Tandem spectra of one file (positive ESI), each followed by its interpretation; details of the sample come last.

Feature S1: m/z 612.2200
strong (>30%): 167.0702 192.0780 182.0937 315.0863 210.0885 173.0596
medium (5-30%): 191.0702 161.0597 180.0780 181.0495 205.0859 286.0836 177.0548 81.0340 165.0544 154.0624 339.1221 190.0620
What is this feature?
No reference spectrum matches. No formula scored well. By mass alone: 81.0340 C5H5O+. Retention 3.4 min.

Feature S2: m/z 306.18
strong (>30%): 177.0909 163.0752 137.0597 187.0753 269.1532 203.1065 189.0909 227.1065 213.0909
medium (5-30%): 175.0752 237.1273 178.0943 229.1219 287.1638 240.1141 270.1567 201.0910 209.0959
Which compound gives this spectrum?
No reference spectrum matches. No formula scored well. Retention 3.1 min.

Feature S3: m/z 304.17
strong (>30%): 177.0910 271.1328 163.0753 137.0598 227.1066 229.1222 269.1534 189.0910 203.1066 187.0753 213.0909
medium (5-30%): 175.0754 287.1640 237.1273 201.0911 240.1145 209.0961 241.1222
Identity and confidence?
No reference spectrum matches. No formula scored well. Retention 3.1 min.

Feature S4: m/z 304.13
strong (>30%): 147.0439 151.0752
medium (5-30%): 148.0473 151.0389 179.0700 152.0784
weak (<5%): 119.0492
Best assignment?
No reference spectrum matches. No formula scored well. By mass alone: 151.0389 C8H7O3+. Retention 3.3 min.

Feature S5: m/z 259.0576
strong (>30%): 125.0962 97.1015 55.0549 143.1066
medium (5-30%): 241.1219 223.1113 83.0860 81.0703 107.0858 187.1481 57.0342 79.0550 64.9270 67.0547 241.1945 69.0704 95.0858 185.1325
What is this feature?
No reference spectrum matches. No formula scored well. By mass alone: 107.0858 C8H11+, 81.0703 C6H9+, 69.0704 C5H9+, 67.0547 C5H7+. Retention 3.0 min.

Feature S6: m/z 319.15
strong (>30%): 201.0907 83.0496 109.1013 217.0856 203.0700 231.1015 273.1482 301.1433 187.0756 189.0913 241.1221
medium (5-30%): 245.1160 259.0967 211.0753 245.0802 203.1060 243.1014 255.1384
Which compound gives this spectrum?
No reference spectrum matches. No formula scored well. By mass alone: 109.1013 C8H13+, 83.0496 C5H7O+. Retention 3.6 min.

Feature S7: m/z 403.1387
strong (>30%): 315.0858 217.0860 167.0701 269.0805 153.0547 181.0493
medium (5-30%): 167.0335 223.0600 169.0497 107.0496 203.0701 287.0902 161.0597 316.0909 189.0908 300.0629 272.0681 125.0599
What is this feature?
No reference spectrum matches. No formula scored well. By mass alone: 169.0497 C8H9O4+, 153.0547 C8H9O3+, 125.0599 C7H9O2+, 107.0496 C7H7O+. Retention 3.3 min.

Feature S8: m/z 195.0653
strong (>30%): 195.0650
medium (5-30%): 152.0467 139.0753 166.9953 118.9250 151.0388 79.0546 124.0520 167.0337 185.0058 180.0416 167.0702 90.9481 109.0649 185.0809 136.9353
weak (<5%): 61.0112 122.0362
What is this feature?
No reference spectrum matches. No formula scored well. By mass alone: 151.0388 C8H7O3+, 109.0649 C7H9O+, 79.0546 C6H7+. Retention 3.4 min.

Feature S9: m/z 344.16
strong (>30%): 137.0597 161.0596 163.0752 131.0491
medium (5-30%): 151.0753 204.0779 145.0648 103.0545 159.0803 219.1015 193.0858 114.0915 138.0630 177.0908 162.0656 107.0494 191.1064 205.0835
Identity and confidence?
Likely calcium adduct ion: CaC11H30NO8+. Retention 3.0 min.

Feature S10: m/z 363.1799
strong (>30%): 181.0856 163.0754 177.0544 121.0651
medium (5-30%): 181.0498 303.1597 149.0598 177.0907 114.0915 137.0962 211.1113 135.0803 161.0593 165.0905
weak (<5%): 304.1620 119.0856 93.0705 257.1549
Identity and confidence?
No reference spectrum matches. No formula scored well. By mass alone: 137.0962 C9H13O+, 135.0803 C9H11O+, 121.0651 C8H9O+, 114.0915 C6H12NO+. Retention 3.2 min.

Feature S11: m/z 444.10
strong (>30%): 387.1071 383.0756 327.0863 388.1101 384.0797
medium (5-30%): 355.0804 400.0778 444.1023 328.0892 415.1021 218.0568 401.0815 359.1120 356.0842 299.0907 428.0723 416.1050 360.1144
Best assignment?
C22H19O10+; most likely C22H18O10 as [M+H]+. No structure assigned. What was isolated is the M+1 isotope of that ion. Retention 3.1 min.

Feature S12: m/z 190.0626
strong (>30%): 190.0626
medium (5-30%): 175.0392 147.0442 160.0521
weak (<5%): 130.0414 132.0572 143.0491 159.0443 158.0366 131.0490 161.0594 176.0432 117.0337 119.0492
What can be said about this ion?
Likely calcium adduct ion: CaC5H14N2O3+. Retention 2.9 min.

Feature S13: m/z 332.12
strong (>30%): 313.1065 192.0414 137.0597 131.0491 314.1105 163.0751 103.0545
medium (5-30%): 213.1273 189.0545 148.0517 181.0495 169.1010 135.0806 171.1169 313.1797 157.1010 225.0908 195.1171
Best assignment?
Tentative composition C18H19O6+. What was isolated is the M+1 isotope of that ion. Retention 3.4 min.

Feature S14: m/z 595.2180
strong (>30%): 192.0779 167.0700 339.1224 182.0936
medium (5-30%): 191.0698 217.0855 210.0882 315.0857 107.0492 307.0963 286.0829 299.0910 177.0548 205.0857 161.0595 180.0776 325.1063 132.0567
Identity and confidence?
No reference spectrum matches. No formula scored well. By mass alone: 107.0492 C7H7O+. Retention 3.3 min.

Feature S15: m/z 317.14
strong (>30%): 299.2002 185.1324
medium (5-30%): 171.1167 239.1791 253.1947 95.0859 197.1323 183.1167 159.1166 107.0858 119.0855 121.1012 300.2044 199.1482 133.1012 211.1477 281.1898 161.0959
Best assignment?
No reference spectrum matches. No formula scored well. By mass alone: 171.1167 C13H15+, 159.1166 C12H15+, 133.1012 C10H13+, 121.1012 C9H13+, 119.0855 C9H11+, 107.0858 C8H11+, 95.0859 C7H11+. Retention 3.3 min.

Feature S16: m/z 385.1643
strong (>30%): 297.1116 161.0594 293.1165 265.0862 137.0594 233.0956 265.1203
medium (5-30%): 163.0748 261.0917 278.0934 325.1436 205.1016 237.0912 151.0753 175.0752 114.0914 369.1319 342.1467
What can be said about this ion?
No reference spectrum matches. No formula scored well. By mass alone: 114.0914 C6H12NO+. Retention 3.0 min.

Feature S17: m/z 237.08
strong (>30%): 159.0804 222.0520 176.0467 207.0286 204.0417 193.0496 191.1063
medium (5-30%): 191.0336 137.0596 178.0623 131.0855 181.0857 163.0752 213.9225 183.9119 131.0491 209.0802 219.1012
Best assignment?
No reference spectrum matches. No formula scored well. By mass alone: 159.0804 C11H11O+, 131.0855 C10H11+, 131.0491 C9H7O+. Retention 3.1 min.

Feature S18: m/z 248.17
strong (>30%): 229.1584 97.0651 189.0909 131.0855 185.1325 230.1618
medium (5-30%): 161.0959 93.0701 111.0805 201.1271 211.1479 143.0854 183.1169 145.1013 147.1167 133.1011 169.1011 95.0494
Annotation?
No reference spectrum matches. No formula scored well. Retention 3.1 min.

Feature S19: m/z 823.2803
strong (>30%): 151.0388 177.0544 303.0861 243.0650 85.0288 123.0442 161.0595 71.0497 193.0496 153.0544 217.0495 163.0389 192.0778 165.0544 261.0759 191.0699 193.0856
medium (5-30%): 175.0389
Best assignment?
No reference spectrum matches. No formula scored well. By mass alone: 153.0544 C8H9O3+, 151.0388 C8H7O3+, 123.0442 C7H7O2+, 85.0288 C4H5O2+, 71.0497 C4H7O+. Retention 3.0 min.

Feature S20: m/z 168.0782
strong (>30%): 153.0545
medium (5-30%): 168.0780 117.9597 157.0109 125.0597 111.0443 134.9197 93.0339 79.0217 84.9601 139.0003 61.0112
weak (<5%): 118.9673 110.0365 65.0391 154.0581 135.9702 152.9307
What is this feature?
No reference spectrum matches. No formula scored well. By mass alone: 153.0545 C8H9O3+, 125.0597 C7H9O2+, 111.0443 C6H7O2+, 93.0339 C6H5O+. Retention 3.5 min.

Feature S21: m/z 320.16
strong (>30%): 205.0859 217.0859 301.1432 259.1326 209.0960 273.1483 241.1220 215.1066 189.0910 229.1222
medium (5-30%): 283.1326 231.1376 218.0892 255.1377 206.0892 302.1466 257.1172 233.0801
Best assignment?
Reads as metal adduct ion. Retention 3.1 min.

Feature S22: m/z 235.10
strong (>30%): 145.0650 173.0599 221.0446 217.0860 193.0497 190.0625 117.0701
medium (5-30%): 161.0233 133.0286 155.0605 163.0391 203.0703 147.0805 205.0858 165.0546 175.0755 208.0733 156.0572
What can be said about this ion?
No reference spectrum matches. No formula scored well. By mass alone: 117.0701 C9H9+. Retention 2.9 min.

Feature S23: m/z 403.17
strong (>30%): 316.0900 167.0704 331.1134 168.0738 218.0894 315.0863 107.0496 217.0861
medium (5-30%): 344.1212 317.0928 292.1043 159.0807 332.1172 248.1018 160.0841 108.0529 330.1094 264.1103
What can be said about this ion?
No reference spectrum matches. No formula scored well. By mass alone: 107.0496 C7H7O+. Retention 2.9 min.

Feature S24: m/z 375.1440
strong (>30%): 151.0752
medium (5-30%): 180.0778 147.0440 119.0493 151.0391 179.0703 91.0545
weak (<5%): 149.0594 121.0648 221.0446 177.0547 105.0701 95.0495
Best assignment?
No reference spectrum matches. No formula scored well. By mass alone: 91.0545 C7H7+. Retention 3.2 min.

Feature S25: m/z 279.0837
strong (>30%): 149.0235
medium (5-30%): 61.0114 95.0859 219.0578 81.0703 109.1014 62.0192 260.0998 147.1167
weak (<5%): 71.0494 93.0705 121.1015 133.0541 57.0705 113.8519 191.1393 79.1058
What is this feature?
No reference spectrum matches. No formula scored well. By mass alone: 109.1014 C8H13+, 95.0859 C7H11+, 81.0703 C6H9+. Retention 3.5 min.

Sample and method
Source: Euphorbiaceae
Instrument: Q-Exactive Plus
Preparation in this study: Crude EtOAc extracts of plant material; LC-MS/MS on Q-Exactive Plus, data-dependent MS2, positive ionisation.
Material: plant crude extract
Setting: New Caledonia
Method: Q-Exactive Plus, ddMS2, positive mode
Extract: ethyl acetate
Dataset: New Caledonian Euphorbiaceae part2
Repository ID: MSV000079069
